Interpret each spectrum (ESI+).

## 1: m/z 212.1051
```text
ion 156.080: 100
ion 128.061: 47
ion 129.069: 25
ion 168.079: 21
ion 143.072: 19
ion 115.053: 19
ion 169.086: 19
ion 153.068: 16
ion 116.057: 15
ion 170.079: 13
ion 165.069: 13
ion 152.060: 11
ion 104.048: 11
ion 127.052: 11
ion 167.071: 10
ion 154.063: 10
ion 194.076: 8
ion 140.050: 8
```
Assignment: Fragments with one fitting formula: 156.080 C11H10N+, 129.069 C10H9+. Candidate ion formulas, none certain: C14H14NO+ (71% of fragment height). Retention time: 12.8 min.

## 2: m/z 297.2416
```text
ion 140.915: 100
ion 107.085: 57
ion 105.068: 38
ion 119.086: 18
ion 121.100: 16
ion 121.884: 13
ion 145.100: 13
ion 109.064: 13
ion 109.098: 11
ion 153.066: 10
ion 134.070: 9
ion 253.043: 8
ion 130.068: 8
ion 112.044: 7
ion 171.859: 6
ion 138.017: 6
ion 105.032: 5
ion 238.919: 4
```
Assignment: Likely formula C18H32O3 ([M+H]+, ion C18H33O3+). Retention time: 13.3 min.
Annotated peaks: 105.032 C7H5O+ loss of C11H28O2; 105.068 C8H9+ loss of C10H24O3; 107.085 C8H11+ loss of C10H22O3; 109.064 C7H9O+ loss of C11H24O2; 119.086 C9H11+ loss of C9H22O3; 121.100 C9H13+ loss of C9H20O3; 145.100 C11H13+ loss of C7H20O3

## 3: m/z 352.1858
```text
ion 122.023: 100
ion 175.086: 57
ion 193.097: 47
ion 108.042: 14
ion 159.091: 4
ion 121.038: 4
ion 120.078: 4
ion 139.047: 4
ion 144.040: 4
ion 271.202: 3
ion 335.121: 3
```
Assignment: Likely formula C17H25N3O5 ([M+H]+, ion C17H26N3O5+). Likely class: Carboxylic acids and derivatives. Retention time: 12.4 min.
Annotated peaks: 121.038 C6H5N2O+; 122.023 C6H4NO2+; 159.091 C10H11N2+ loss of C7H15NO5; 175.086 C10H11N2O+ loss of C7H15NO4; 193.097 C10H13N2O2+ loss of C7H13NO3

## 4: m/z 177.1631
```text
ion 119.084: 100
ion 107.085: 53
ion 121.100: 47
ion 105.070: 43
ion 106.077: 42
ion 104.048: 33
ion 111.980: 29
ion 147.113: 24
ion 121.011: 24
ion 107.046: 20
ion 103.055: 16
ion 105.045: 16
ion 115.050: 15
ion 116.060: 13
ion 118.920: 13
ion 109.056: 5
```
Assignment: Ion formula probably C13H21+. A better scan would help confirm this. Retention time: 12.0 min.
Annotated peaks: 105.070 C8H9+ loss of C5H12; 107.085 C8H11+ loss of C5H10; 119.084 C9H11+ loss of C4H10; 121.100 C9H13+ loss of C4H8

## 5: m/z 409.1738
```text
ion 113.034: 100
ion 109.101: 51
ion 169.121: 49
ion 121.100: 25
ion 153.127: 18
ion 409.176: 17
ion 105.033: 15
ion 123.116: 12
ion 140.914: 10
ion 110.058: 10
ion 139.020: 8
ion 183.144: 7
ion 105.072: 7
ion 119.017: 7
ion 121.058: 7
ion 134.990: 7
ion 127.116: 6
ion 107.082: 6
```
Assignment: Fragments with one fitting formula: 123.116 C9H15+, 121.100 C9H13+, 109.101 C8H13+. Retention time: 14.0 min.

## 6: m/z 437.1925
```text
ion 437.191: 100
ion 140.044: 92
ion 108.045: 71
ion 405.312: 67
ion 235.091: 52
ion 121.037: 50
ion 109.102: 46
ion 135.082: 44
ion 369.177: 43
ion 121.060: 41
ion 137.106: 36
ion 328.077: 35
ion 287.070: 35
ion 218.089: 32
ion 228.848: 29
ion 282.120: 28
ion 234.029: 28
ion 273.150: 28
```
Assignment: Fragments with one fitting formula: 109.102 C8H13+, 108.045 C6H6NO+. Retention time: 13.3 min.

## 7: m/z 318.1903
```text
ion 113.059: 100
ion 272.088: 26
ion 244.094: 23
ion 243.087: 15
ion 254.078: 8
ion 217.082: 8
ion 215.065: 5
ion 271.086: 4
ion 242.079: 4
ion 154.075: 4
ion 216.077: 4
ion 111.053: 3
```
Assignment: Likely formula C15H24O6 ([M+NH4]+, ion C15H28NO6+). Retention time: 14.1 min.
Ranked candidates for C15H24O6 [M+NH4]+: 2-[2-(2-prop-2-enoyloxypropoxy)propoxy]propyl prop-2-enoate, C=CC(=O)OCC(C)OCC(C)OCC(C)OC(=O)C=C: 0.06; C=C(C)C(=O)OCCOCCCOCCOC(=O)C(=C)C: 0.04; something else: 0.90
Annotated peaks: 113.059 C6H9O2+

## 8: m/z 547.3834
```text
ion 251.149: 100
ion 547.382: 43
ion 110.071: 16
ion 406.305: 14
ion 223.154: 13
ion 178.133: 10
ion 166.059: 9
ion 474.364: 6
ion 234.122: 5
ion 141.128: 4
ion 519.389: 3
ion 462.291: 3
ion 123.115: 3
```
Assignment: Ion formula probably C30H51N4O5+. Retention time: 12.3 min.
Annotated peaks: 110.071 C5H8N3+; 141.128 C9H17O+; 166.059 C7H8N3O2+; 178.133 C10H16N3+; 234.122 C12H16N3O2+; 251.149 C12H19N4O2+; 474.364 C28H48N3O3+ loss of C2H3NO2; 547.382 C30H51N4O5+ (precursor)

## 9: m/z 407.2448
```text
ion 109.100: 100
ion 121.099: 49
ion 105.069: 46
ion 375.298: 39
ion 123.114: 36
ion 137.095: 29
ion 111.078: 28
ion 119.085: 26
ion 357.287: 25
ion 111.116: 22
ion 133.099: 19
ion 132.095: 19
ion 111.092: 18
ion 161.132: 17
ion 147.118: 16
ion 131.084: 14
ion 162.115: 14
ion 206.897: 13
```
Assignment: Fragments with one fitting formula: 161.132 C12H17+, 111.116 C8H15+, 111.092 C6H11N2+. Retention time: 13.5 min.

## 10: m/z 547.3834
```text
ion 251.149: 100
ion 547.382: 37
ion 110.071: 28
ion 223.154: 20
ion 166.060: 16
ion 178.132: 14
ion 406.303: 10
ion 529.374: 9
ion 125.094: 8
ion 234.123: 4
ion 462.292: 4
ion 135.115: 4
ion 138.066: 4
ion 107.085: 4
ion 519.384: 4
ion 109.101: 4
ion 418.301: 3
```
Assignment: Ion formula probably C30H51N4O5+. Retention time: 11.8 min.
Annotated peaks: 107.085 C8H11+; 110.071 C5H8N3+; 135.115 C10H15+; 138.066 C6H8N3O+; 166.060 C7H8N3O2+; 178.132 C10H16N3+; 234.123 C12H16N3O2+; 251.149 C12H19N4O2+; 406.303 C23H40N3O3+ loss of C7H11NO2; 462.292 C25H40N3O5+ loss of C5H11N; 529.374 C30H49N4O4+ loss of H2O; 547.382 C30H51N4O5+ (precursor)

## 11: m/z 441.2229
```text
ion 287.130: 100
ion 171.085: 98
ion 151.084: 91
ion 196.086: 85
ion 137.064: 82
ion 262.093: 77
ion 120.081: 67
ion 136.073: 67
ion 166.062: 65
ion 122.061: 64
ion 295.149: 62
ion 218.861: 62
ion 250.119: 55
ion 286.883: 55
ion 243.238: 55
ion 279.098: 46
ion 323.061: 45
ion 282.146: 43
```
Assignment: Fragments with one fitting formula: 171.085 C6H11N4O2+, 120.081 C8H10N+. Possible markers: 120.081 (phenylalanine immonium). Retention time: 12.7 min.

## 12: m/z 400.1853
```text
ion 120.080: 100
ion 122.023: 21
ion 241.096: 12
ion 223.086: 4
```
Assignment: Candidate ion formulas, none certain: C21H26N3O5+ (100% of fragment height). Retention time: 13.4 min.

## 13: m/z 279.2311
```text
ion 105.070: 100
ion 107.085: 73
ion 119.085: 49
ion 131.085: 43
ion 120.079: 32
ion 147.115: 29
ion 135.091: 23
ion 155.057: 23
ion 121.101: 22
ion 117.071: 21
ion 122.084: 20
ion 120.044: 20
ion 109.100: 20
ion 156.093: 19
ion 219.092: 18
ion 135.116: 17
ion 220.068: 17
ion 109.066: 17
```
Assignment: Ion formula probably C18H31O2+. Retention time: 12.9 min.
Annotated peaks: 105.070 C8H9+ loss of C10H22O2; 107.085 C8H11+ loss of C10H20O2; 109.100 C8H13+ loss of C10H18O2; 119.085 C9H11+ loss of C9H20O2; 121.101 C9H13+ loss of C9H18O2; 131.085 C10H11+ loss of C8H20O2; 135.116 C10H15+ loss of C8H16O2; 147.115 C11H15+ loss of C7H16O2

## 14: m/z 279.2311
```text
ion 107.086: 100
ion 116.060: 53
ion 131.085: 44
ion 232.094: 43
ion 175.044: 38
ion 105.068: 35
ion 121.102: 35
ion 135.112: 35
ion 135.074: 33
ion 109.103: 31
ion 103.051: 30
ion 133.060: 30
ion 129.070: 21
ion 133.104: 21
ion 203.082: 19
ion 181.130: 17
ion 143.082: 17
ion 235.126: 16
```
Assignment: Ion formula probably C18H31O2+. Some main peaks are unassigned, so the spectrum may be mixed. Retention time: 14.2 min.

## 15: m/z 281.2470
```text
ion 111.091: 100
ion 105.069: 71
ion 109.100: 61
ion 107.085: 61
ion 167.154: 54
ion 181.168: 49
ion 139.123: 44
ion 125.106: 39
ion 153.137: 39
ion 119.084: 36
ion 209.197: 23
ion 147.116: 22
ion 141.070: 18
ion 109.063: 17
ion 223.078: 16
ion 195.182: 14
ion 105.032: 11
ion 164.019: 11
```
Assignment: Composition C18H33O2+; not identified further. A better scan would help confirm this. Retention time: 15.6 min.

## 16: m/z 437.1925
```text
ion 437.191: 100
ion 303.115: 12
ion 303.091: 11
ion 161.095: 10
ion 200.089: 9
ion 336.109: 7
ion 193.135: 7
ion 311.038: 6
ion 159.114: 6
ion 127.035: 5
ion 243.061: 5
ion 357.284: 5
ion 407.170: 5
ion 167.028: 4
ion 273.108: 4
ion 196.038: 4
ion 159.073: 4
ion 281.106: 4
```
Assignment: Ion formula probably C24H30NaO6+. A better scan would help confirm this. Retention time: 14.8 min.

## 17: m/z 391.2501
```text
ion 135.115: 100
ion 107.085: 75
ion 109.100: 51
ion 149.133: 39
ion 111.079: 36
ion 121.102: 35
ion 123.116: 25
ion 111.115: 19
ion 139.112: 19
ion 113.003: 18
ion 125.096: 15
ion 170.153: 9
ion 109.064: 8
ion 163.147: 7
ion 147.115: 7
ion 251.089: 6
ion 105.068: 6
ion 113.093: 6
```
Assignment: Ion formula probably C20H39O5S+. Retention time: 15.3 min.
Annotated peaks: 105.068 C8H9+; 107.085 C8H11+; 109.064 C7H9O+; 109.100 C8H13+; 111.079 C7H11O+; 111.115 C8H15+; 121.102 C9H13+; 123.116 C9H15+; 125.096 C8H13O+; 135.115 C10H15+; 139.112 C9H15O+; 147.115 C11H15+; 149.133 C11H17+; 163.147 C12H19+

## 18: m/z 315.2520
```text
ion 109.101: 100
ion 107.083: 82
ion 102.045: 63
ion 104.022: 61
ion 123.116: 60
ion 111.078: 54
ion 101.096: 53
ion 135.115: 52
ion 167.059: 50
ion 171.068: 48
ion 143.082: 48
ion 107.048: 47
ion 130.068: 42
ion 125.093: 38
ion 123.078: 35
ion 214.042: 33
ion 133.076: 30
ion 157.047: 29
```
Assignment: Ion formula probably C18H35O4+. A better scan would help confirm this. Some main peaks are unassigned, so the spectrum may be mixed. Retention time: 15.5 min.

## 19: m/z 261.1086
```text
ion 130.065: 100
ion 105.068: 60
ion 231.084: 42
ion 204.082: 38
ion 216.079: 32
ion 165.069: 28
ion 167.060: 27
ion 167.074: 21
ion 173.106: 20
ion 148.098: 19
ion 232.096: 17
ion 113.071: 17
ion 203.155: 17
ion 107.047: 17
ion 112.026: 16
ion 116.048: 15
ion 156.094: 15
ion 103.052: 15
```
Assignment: Fragments with one fitting formula: 130.065 C9H8N+, 113.071 C5H9N2O+. Possible markers: 130.065 (indole methylene). Retention time: 11.5 min.

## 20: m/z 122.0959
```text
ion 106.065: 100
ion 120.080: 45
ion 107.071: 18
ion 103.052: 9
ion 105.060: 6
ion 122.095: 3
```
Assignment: [M+H]+ of C8H11N; a weak lead is N,N-Dimethylaniline, CN(C)c1ccccc1 or something close to it. Likely class: Pyridines and derivatives. Retention time: 11.6 min.
Ranked candidates for C8H11N [M+H]+: N,N-Dimethylaniline, CN(C)c1ccccc1: 0.33; 2,4,6-Trimethylpyridine, Cc1cc(C)nc(C)c1: 0.05; something else: 0.62
Annotated peaks: 106.065 C7H8N+ loss of CH4; 122.095 C8H12N+ (precursor)

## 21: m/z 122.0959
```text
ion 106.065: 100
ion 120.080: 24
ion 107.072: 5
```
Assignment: [M+H]+ of C8H11N; a weak lead is N,N-Dimethylaniline, CN(C)c1ccccc1 or something close to it. Likely class: Pyridines and derivatives. Retention time: 12.9 min.
Ranked candidates for C8H11N [M+H]+: N,N-Dimethylaniline, CN(C)c1ccccc1: 0.33; 2,4,6-Trimethylpyridine, Cc1cc(C)nc(C)c1: 0.05; something else: 0.62
Annotated peaks: 106.065 C7H8N+ loss of CH4

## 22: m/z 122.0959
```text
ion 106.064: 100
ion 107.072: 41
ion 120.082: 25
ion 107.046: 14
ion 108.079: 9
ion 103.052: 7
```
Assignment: [M+H]+ of C8H11N; a weak lead is N,N-Dimethylaniline, CN(C)c1ccccc1 or something close to it. Likely class: Pyridines and derivatives. Retention time: 12.4 min.
Ranked candidates for C8H11N [M+H]+: N,N-Dimethylaniline, CN(C)c1ccccc1: 0.34; 2,4,6-Trimethylpyridine, Cc1cc(C)nc(C)c1: 0.05; something else: 0.61
Annotated peaks: 106.064 C7H8N+ loss of CH4

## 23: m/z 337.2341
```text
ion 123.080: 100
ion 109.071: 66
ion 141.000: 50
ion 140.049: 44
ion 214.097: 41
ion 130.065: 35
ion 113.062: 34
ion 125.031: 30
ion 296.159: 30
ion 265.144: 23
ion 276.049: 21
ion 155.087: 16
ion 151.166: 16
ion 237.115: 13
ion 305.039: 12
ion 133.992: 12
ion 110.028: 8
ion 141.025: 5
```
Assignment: Ion formula probably C18H34NaO4+. This ion alone may not settle the call. Some main peaks are unassigned, so the spectrum may be mixed. Retention time: 15.6 min.

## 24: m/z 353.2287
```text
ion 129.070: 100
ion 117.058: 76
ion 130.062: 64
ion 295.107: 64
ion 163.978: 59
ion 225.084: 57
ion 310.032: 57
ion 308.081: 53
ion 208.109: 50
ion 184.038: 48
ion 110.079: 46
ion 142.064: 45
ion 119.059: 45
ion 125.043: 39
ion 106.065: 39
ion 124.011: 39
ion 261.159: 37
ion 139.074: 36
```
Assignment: Fragments with one fitting formula: 142.064 C10H8N+, 129.070 C10H9+, 106.065 C7H8N+. Candidate ion formulas, none certain: C15H33N2O7+ (69% of fragment height). Retention time: 11.9 min.

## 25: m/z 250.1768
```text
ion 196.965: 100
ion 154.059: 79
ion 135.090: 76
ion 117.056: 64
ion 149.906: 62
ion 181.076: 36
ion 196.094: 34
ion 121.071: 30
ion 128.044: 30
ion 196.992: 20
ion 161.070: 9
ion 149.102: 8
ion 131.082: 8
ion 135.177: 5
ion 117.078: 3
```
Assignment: Ion formula probably C13H25NNaO2+. This ion alone may not settle the call. Some main peaks are unassigned, so the spectrum may be mixed. Retention time: 12.0 min.

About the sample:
Organism listed for the study: Environmental
Instrument: Agilent 6545 LC/Q-TOF
Study design: Ex vivo communities derived from human microbiome samples were incubated with a range of drugs to study microbial drug metabolism. Runs cover drug incubations in several donor communities and in GAM medium with each drug.
Run details: treatment: Dantrolene; medium: GAM medium
Title: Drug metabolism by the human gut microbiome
